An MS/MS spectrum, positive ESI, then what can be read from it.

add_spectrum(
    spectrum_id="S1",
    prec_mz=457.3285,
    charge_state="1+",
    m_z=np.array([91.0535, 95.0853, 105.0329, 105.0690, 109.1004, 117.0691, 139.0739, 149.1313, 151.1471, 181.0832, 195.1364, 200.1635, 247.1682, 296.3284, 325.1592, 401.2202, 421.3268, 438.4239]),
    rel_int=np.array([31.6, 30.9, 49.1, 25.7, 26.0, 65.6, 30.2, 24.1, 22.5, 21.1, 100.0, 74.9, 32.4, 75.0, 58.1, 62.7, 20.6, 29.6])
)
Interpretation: Ion formula probably C29H45O4+. tR 1934 s.

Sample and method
Organism: Homo sapiens
Acquired on: LTQ Orbitrap Velos
Preparation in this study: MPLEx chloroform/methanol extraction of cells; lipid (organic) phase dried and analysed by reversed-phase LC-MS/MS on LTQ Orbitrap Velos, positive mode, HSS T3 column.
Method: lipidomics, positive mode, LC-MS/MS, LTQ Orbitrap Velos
Time: 48 h
Material: primary human airway epithelial cells
Treatment: icMERS-CoV infection
Extract: MPLEx chloroform/methanol, lipid phase
Title: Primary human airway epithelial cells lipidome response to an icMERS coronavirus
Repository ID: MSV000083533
